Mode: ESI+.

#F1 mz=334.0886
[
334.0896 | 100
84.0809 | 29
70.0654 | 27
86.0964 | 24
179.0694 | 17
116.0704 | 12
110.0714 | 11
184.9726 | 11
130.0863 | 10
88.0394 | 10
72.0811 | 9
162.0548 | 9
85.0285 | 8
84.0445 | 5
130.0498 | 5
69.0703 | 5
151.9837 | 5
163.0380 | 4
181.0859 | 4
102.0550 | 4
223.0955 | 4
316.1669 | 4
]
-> Formula candidates: C11H16N3O9+ 0.28; C12H20N3O4S2+ 0.13. By mass alone: 130.0863 C6H12NO2+, 130.0498 C5H8NO3+, 116.0704 C5H10NO2+, 102.0550 C4H8NO2+, 88.0394 C3H6NO2+, 86.0964 C5H12N+, 85.0285 C4H5O2+, 84.0809 C5H10N+, 84.0445 C4H6NO+, 72.0811 C4H10N+, 70.0654 C4H8N+, 69.0703 C5H9+. Commonly read as 86.0964 (leucine or isoleucine immonium), 84.0809 (lysine or pipecolate immonium), 84.0445 (glutamate or glutamine fragment), though other structures fit. It comes off at 82 s.

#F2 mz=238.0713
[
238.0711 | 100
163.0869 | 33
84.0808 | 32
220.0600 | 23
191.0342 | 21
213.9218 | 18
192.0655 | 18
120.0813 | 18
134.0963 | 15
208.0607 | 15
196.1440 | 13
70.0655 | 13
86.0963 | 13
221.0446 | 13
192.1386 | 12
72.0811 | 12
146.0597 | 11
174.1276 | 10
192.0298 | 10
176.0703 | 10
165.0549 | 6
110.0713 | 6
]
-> Best ion formula, uncertain: C11H12NO5+. It comes off at 77 s.
Peaks:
  m/z 70.0655 C4H8N+
  m/z 120.0813 C8H10N+
  m/z 146.0597 C9H8NO+
  m/z 165.0549 C9H9O3+
  m/z 176.0703 C10H10NO2+
  m/z 191.0342 C10H7O4+
  m/z 192.0298 C9H6NO4+
  m/z 192.0655 C10H10NO3+
  m/z 208.0607 C10H10NO4+
  m/z 220.0600 C11H10NO4+
  m/z 221.0446 C11H9O5+
  m/z 238.0711 C11H12NO5+ (precursor)

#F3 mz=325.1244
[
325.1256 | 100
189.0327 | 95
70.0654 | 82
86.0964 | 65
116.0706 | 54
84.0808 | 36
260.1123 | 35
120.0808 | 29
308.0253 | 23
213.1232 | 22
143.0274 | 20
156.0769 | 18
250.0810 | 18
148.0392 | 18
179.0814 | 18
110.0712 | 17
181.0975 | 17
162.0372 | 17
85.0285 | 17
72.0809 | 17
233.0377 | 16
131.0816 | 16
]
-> Formula candidates: C12H25N2O4S2+ 0.09. By mass alone: 131.0816 C5H11N2O2+, 120.0808 C8H10N+, 116.0706 C5H10NO2+, 86.0964 C5H12N+, 85.0285 C4H5O2+, 84.0808 C5H10N+, 72.0809 C4H10N+, 70.0654 C4H8N+. Commonly read as 120.0808 (phenylalanine immonium), 86.0964 (leucine or isoleucine immonium), 84.0808 (lysine or pipecolate immonium), though other structures fit. It comes off at 80 s.

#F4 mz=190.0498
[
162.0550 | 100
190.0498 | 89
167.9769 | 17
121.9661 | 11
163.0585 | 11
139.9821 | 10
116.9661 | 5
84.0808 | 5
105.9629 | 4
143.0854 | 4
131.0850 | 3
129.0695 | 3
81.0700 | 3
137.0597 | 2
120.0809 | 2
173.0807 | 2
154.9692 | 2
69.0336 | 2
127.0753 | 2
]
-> [M+H]+ of C10H7NO3; best candidate, uncertain: Kynurenic acid, O=C(O)c1cc(=O)c2ccccc2[nH]1. It comes off at 79 s.
Peaks:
  m/z 162.0550 C9H8NO2+
  m/z 190.0498 C10H8NO3+ (precursor)
Ranked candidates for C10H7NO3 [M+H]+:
  Kynurenic acid, O=C(O)c1cc(=O)c2ccccc2[nH]1 (0.60)
  not listed (0.40)

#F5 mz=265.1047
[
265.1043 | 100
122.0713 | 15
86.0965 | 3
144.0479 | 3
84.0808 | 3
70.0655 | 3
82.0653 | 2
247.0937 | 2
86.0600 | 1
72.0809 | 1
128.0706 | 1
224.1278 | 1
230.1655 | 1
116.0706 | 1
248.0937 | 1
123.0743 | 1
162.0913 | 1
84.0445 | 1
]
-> Mass differences fit H2O to 247.0937. By mass alone: 86.0965 C5H12N+, 86.0600 C4H8NO+, 84.0808 C5H10N+, 82.0653 C5H8N+, 72.0809 C4H10N+, 70.0655 C4H8N+. Commonly read as 86.0965 (leucine or isoleucine immonium), 84.0808 (lysine or pipecolate immonium), 70.0655 (proline immonium), though other structures fit. It comes off at 83 s.

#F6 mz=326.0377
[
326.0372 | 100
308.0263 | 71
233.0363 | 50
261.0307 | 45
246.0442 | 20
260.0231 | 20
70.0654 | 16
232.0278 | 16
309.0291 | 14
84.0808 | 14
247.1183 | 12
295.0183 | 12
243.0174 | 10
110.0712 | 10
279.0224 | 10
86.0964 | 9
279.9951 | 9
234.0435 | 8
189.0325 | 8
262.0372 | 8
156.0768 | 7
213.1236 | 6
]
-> [M+H]+ of C11H11N5O3S2, probably Urothion, CSc1c(C(O)CO)sc2nc3nc(N)[nH]c(=O)c3nc12. It comes off at 83 s.
Peaks:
  m/z 70.0654 C4H8N+
  m/z 110.0712 C5H8N3+
  m/z 189.0325 C6H9N2O3S+
  m/z 232.0278 C9H6N5OS+
  m/z 233.0363 C9H7N5OS+•
  m/z 234.0435 C9H8N5OS+
  m/z 246.0442 C10H8N5OS+
  m/z 260.0231 C10H6N5O2S+
  m/z 261.0307 C10H7N5O2S+•
  m/z 279.9951 C9H6N5O2S2+
  m/z 295.0183 C10H9N5O2S2+•
  m/z 308.0263 C11H10N5O2S2+
  m/z 326.0372 C11H12N5O3S2+ (precursor)
Ranked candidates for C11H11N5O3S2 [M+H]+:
  Urothion, CSc1c(C(O)CO)sc2nc3nc(N)[nH]c(=O)c3nc12 (0.76)
  not listed (0.24)

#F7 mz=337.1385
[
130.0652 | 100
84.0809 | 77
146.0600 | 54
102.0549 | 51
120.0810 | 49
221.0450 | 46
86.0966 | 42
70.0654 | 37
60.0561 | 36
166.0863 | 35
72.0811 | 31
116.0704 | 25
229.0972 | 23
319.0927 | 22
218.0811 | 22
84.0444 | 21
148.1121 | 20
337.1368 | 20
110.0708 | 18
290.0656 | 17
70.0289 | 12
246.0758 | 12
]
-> Ion C16H21N2O6+, likely [M+H]+ of C16H20N2O6; structure open. A better scan would help confirm this. It comes off at 81 s.
Peaks:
  m/z 70.0289 C3H4NO+
  m/z 70.0654 C4H8N+
  m/z 72.0811 C4H10N+
  m/z 84.0444 C4H6NO+
  m/z 84.0809 C5H10N+
  m/z 86.0966 C5H12N+
  m/z 102.0549 C4H8NO2+
  m/z 116.0704 C5H10NO2+
  m/z 120.0810 C8H10N+
  m/z 130.0652 C9H8N+
  m/z 146.0600 C9H8NO+
  m/z 148.1121 C10H14N+
  m/z 166.0863 C9H12NO2+
  m/z 218.0811 C12H12NO3+
  m/z 221.0450 C11H9O5+
  m/z 229.0972 C13H13N2O2+
  m/z 246.0758 C13H12NO4+
  m/z 337.1368 C16H21N2O6+ (precursor)

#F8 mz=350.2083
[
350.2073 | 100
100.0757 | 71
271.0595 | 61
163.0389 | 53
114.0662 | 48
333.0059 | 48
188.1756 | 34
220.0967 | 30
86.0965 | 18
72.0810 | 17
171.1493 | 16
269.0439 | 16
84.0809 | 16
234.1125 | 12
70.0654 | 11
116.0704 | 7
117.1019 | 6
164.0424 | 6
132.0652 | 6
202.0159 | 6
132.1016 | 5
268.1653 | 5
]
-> Ion C18H28N3O4+, likely [M+H]+ of C18H27N3O4; structure open. It comes off at 84 s.
Peaks:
  m/z 70.0654 C4H8N+
  m/z 72.0810 C4H10N+
  m/z 84.0809 C5H10N+
  m/z 86.0965 C5H12N+
  m/z 100.0757 C5H10NO+
  m/z 114.0662 C4H8N3O+
  m/z 117.1019 C5H13N2O+
  m/z 132.0652 C5H10NO3+
  m/z 132.1016 C6H14NO2+
  m/z 163.0389 C9H7O3+
  m/z 171.1493 C9H19N2O+
  m/z 188.1756 C9H22N3O+
  m/z 220.0967 C12H14NO3+
  m/z 234.1125 C13H16NO3+
  m/z 268.1653 C13H22N3O3+
  m/z 350.2073 C18H28N3O4+ (precursor)
Ranked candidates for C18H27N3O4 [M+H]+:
  CC(=O)NCCCNCCCCNC(=O)C=Cc1ccc(O)c(O)c1 (in silico) (0.17)
  not listed (0.83)

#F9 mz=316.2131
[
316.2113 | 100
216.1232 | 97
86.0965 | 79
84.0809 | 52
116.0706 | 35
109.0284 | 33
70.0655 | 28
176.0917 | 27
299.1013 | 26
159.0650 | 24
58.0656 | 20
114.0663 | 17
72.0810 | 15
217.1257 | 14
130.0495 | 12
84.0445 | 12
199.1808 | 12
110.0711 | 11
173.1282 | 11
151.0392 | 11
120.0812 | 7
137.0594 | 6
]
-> Best ion formula, uncertain: C16H30NO5+. A better scan would help confirm this. It comes off at 84 s.
Peaks:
  m/z 58.0656 C3H8N+
  m/z 70.0655 C4H8N+
  m/z 72.0810 C4H10N+
  m/z 84.0445 C4H6NO+
  m/z 84.0809 C5H10N+
  m/z 86.0965 C5H12N+
  m/z 109.0284 C6H5O2+
  m/z 116.0706 C5H10NO2+
  m/z 120.0812 C8H10N+
  m/z 130.0495 C5H8NO3+
  m/z 137.0594 C8H9O2+
  m/z 151.0392 C8H7O3+
  m/z 159.0650 C7H11O4+
  m/z 176.0917 C7H14NO4+
  m/z 216.1232 C10H18NO4+
  m/z 316.2113 C16H30NO5+ (precursor)
Ranked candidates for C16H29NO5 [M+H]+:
  COC(=O)CCC(=O)OCCN1C(C)(C)CC(O)CC1(C)C (0.20)
  C=C(CC(=O)OC)OOCCN1C(C)(C)CC(O)CC1(C)C (0.14)
  COC(=O)CCC(=O)OCCN1C(C)(C)CCC(O)C1(C)C (0.04)
  not listed (0.62)

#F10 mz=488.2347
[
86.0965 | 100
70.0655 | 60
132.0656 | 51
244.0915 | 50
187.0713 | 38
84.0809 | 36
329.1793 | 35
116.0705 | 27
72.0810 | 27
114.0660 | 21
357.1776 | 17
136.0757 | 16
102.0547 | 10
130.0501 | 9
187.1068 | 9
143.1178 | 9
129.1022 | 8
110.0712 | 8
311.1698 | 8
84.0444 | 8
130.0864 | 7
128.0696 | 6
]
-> Best ion formula, uncertain: C20H34N5O9+. It comes off at 85 s.
Peaks:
  m/z 70.0655 C4H8N+
  m/z 72.0810 C4H10N+
  m/z 84.0444 C4H6NO+
  m/z 84.0809 C5H10N+
  m/z 86.0965 C5H12N+
  m/z 102.0547 C4H8NO2+
  m/z 110.0712 C5H8N3+
  m/z 114.0660 C4H8N3O+
  m/z 116.0705 C5H10NO2+
  m/z 129.1022 C6H13N2O+
  m/z 130.0501 C5H8NO3+
  m/z 130.0864 C6H12NO2+
  m/z 132.0656 C5H10NO3+
  m/z 136.0757 C8H10NO+
  m/z 143.1178 C7H15N2O+
  m/z 187.0713 C7H11N2O4+
  m/z 187.1068 C8H15N2O3+
  m/z 244.0915 C9H14N3O5+
  m/z 357.1776 C15H25N4O6+
Ranked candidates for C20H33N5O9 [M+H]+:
  Ac-SDKP, CC(=O)NC(CO)C(=O)NC(CC(=O)O)C(=O)NC(CCCCN)C(=O)N1CCCC1C(=O)O (0.46)
  not listed (0.54)

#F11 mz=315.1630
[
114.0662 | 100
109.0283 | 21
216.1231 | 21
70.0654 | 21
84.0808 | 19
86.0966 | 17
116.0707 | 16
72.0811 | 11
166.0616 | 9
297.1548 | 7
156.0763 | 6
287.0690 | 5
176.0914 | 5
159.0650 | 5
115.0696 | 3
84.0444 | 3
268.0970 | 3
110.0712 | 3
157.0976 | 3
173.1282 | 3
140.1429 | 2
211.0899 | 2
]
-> By mass alone: 116.0707 C5H10NO2+, 86.0966 C5H12N+, 84.0808 C5H10N+, 72.0811 C4H10N+, 70.0654 C4H8N+. Commonly read as 86.0966 (leucine or isoleucine immonium), 84.0808 (lysine or pipecolate immonium), 70.0654 (proline immonium), though other structures fit. It comes off at 81 s.

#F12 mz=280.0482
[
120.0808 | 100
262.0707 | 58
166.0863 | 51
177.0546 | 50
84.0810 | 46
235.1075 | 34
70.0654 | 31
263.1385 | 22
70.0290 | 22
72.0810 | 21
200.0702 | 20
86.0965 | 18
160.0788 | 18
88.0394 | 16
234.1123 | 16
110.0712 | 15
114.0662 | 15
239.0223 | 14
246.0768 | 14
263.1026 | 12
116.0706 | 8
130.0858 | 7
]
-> By mass alone: 120.0808 C8H10N+, 116.0706 C5H10NO2+, 88.0394 C3H6NO2+, 86.0965 C5H12N+, 84.0810 C5H10N+, 72.0810 C4H10N+, 70.0654 C4H8N+, 70.0290 C3H4NO+. Commonly read as 120.0808 (phenylalanine immonium), 86.0965 (leucine or isoleucine immonium), 84.0810 (lysine or pipecolate immonium), though other structures fit. It comes off at 76 s.

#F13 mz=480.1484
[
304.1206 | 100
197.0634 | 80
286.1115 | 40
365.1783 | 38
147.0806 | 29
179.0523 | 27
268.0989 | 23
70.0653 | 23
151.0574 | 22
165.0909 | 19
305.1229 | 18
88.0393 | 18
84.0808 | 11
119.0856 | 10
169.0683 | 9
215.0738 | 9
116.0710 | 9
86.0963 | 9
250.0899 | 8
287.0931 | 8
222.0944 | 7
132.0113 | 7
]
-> By mass alone: 119.0856 C9H11+, 116.0710 C5H10NO2+, 88.0393 C3H6NO2+, 86.0963 C5H12N+, 84.0808 C5H10N+, 70.0653 C4H8N+. Commonly read as 70.0653 (proline immonium), though other structures fit. It comes off at 78 s.

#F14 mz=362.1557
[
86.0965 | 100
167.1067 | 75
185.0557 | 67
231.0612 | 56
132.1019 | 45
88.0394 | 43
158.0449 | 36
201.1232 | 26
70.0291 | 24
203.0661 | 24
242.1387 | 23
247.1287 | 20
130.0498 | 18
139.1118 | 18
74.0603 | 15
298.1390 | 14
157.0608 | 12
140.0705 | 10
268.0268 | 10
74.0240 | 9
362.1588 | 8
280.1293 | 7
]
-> Ion C14H24N3O8+, likely [M+H]+ of C14H23N3O8; structure open. It comes off at 79 s.
Peaks:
  m/z 70.0291 C3H4NO+
  m/z 74.0240 C2H4NO2+
  m/z 74.0603 C3H8NO+
  m/z 86.0965 C5H12N+
  m/z 88.0394 C3H6NO2+
  m/z 130.0498 C5H8NO3+
  m/z 132.1019 C6H14NO2+
  m/z 139.1118 C9H15O+
  m/z 140.0705 C7H10NO2+
  m/z 157.0608 C6H9N2O3+
  m/z 158.0449 C6H8NO4+
  m/z 167.1067 C10H15O2+
  m/z 185.0557 C7H9N2O4+
  m/z 201.1232 C9H17N2O3+
  m/z 203.0661 C7H11N2O5+
  m/z 231.0612 C8H11N2O6+
  m/z 242.1387 C12H20NO4+
  m/z 247.1287 C10H19N2O5+
  m/z 280.1293 C13H18N3O4+
  m/z 298.1390 C13H20N3O5+
  m/z 362.1588 C14H24N3O8+ (precursor)
Ranked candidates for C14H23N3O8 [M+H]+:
  Asp-Asp-Leu, CC(C)CC(NC(=O)C(CC(=O)O)NC(=O)C(N)CC(=O)O)C(=O)O (0.08)
  Asp-Asp-Ile, CCC(C)C(NC(=O)C(CC(=O)O)NC(=O)C(N)CC(=O)O)C(=O)O (0.07)
  not listed (0.85)

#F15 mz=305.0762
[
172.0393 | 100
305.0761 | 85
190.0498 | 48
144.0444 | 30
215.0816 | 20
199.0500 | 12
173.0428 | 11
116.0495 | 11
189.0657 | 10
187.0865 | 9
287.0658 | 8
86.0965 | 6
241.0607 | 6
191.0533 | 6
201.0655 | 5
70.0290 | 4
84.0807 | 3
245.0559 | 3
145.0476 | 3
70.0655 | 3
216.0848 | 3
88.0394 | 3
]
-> [M+H]+ of C14H12N2O6; a weak lead is 2-(2-oxo-1,2-dihydroquinoline-4-carboxamido)succinic acid, O=C(O)CC(NC(=O)c1cc(O)nc2ccccc12)C(=O)O or something close to it. Class: Carboxylic acids and derivatives. It comes off at 83 s.
Peaks:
  m/z 116.0495 C8H6N+
  m/z 144.0444 C9H6NO+
  m/z 172.0393 C10H6NO2+
  m/z 187.0865 C11H11N2O+
  m/z 189.0657 C10H9N2O2+
  m/z 190.0498 C10H8NO3+
  m/z 199.0500 C11H7N2O2+
  m/z 201.0655 C11H9N2O2+
  m/z 215.0816 C12H11N2O2+
  m/z 241.0607 C13H9N2O3+
  m/z 287.0658 C14H11N2O5+
  m/z 305.0761 C14H13N2O6+ (precursor)
Ranked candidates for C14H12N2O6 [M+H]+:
  2-(2-oxo-1,2-dihydroquinoline-4-carboxamido)succinic acid, O=C(O)CC(NC(=O)c1cc(O)nc2ccccc12)C(=O)O (0.30)
  not listed (0.70)

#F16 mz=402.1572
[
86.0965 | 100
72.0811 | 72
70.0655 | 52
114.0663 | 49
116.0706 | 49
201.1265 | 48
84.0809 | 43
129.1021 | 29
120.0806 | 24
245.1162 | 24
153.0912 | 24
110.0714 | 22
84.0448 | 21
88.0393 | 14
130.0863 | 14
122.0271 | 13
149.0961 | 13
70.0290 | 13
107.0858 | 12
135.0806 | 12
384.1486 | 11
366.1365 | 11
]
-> Formula candidates: C20H25N3O4P+ 0.78. The first would be C20H24N3O4P as [M+H]+. Assuming C20H25N3O4P+: main product ions: 384.1486 C20H23N3O3P+, 201.1265 C14H17O+, 149.0961 C10H13O+, 135.0806 C9H11O+, 129.1021 C6H13N2O+, 120.0806 C8H10N+, 114.0663 C4H8N3O+, 110.0714 C5H8N3+, 107.0858 C8H11+, 86.0965 C5H12N+, 84.0809 C5H10N+, 84.0448 C4H6NO+, 72.0811 C4H10N+, 70.0655 C4H8N+, 70.0290 C3H4NO+. Mass differences fit 2 H2O to 366.1365. It comes off at 80 s.

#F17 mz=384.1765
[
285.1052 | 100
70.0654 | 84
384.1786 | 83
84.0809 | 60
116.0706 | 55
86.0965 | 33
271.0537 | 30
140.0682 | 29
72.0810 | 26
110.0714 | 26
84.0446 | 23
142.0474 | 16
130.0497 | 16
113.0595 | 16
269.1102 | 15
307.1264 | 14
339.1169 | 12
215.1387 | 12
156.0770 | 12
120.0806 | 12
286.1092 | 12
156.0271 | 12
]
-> Best ion formula, uncertain: C17H26N3O7+. Another ion of the same compound would help confirm this. It comes off at 79 s.
Peaks:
  m/z 70.0654 C4H8N+
  m/z 72.0810 C4H10N+
  m/z 84.0446 C4H6NO+
  m/z 84.0809 C5H10N+
  m/z 86.0965 C5H12N+
  m/z 110.0714 C5H8N3+
  m/z 113.0595 C6H9O2+
  m/z 116.0706 C5H10NO2+
  m/z 120.0806 C8H10N+
  m/z 130.0497 C5H8NO3+
  m/z 156.0770 C6H10N3O2+
  m/z 215.1387 C10H19N2O3+
  m/z 339.1169 C15H19N2O7+
  m/z 384.1786 C17H26N3O7+ (precursor)

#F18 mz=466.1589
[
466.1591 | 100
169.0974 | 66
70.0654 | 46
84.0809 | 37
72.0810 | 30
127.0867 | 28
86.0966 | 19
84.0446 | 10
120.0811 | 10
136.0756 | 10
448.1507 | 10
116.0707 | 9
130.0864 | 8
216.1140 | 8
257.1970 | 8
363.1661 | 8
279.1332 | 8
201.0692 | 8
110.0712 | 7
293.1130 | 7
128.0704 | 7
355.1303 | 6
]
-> Formula candidates: C17H29N3O10P+ 0.19. By mass alone: 130.0864 C6H12NO2+, 127.0867 C6H11N2O+, 120.0811 C8H10N+, 116.0707 C5H10NO2+, 86.0966 C5H12N+, 84.0809 C5H10N+, 84.0446 C4H6NO+, 72.0810 C4H10N+, 70.0654 C4H8N+. Commonly read as 86.0966 (leucine or isoleucine immonium), 84.0809 (lysine or pipecolate immonium), 84.0446 (glutamate or glutamine fragment), though other structures fit. It comes off at 83 s.

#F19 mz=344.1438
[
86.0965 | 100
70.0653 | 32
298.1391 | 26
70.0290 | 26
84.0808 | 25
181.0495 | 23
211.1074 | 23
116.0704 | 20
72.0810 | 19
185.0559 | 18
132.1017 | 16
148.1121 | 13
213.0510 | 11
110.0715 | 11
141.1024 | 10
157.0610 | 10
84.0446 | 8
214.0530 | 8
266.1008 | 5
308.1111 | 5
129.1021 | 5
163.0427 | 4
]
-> Best ion formula, uncertain: C14H22N3O7+. Another ion of the same compound would help confirm this. It comes off at 80 s.
Peaks:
  m/z 70.0290 C3H4NO+
  m/z 70.0653 C4H8N+
  m/z 72.0810 C4H10N+
  m/z 84.0446 C4H6NO+
  m/z 84.0808 C5H10N+
  m/z 86.0965 C5H12N+
  m/z 110.0715 C5H8N3+
  m/z 116.0704 C5H10NO2+
  m/z 129.1021 C6H13N2O+
  m/z 132.1017 C6H14NO2+
  m/z 141.1024 C7H13N2O+
  m/z 148.1121 C10H14N+
  m/z 157.0610 C6H9N2O3+
  m/z 181.0495 C9H9O4+
  m/z 185.0559 C7H9N2O4+
  m/z 211.1074 C10H15N2O3+
  m/z 213.0510 C8H9N2O5+
  m/z 266.1008 C13H16NO5+
  m/z 298.1391 C13H20N3O5+

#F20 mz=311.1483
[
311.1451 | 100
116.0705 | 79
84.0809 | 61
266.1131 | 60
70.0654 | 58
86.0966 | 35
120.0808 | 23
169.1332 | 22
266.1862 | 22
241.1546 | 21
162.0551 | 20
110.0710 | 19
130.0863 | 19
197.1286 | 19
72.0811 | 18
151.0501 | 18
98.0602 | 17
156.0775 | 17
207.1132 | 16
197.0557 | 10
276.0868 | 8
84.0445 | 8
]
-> By mass alone: 130.0863 C6H12NO2+, 120.0808 C8H10N+, 116.0705 C5H10NO2+, 110.0710 C5H8N3+, 98.0602 C5H8NO+, 86.0966 C5H12N+, 84.0809 C5H10N+, 84.0445 C4H6NO+, 72.0811 C4H10N+, 70.0654 C4H8N+. Commonly read as 120.0808 (phenylalanine immonium), 110.0710 (histidine immonium), 86.0966 (leucine or isoleucine immonium), though other structures fit. It comes off at 81 s.

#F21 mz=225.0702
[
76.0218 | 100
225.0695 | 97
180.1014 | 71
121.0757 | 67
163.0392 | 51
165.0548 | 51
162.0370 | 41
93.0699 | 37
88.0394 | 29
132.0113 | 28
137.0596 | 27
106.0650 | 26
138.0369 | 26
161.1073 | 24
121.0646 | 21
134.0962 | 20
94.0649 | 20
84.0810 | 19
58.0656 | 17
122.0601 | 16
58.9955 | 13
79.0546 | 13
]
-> By mass alone: 161.1073 C10H13N2+, 134.0962 C9H12N+, 121.0757 C7H9N2+, 106.0650 C7H8N+, 94.0649 C6H8N+, 93.0699 C7H9+, 88.0394 C3H6NO2+, 84.0810 C5H10N+, 79.0546 C6H7+, 58.0656 C3H8N+. Commonly read as 84.0810 (lysine or pipecolate immonium), though other structures fit. It comes off at 77 s.

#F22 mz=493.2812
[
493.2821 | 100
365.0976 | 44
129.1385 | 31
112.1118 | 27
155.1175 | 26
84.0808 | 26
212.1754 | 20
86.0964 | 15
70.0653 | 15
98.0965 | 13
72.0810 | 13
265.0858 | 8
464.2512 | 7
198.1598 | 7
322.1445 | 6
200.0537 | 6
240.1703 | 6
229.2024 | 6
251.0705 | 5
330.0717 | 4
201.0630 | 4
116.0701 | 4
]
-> Composition C28H37N4O4+; not identified further. It comes off at 78 s.
Peaks:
  m/z 70.0653 C4H8N+
  m/z 72.0810 C4H10N+
  m/z 84.0808 C5H10N+
  m/z 86.0964 C5H12N+
  m/z 98.0965 C6H12N+
  m/z 112.1118 C7H14N+
  m/z 116.0701 C5H10NO2+
  m/z 129.1385 C7H17N2+
  m/z 155.1175 C8H15N2O+
  m/z 198.1598 C10H20N3O+
  m/z 200.0537 C6H8N4O4+•
  m/z 212.1754 C11H22N3O+
  m/z 229.2024 C11H25N4O+
  m/z 240.1703 C12H22N3O2+
  m/z 251.0705 C16H11O3+
  m/z 265.0858 C17H13O3+
  m/z 322.1445 C20H20NO3+
  m/z 493.2821 C28H37N4O4+ (precursor)

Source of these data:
Source: Mus musculus
Acquired on: Q Exactive
Preparation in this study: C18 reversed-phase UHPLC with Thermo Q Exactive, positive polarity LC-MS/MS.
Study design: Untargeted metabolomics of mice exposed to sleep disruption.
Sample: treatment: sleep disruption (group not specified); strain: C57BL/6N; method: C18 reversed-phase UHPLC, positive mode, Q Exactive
Project: ONR MouseStudy
Repository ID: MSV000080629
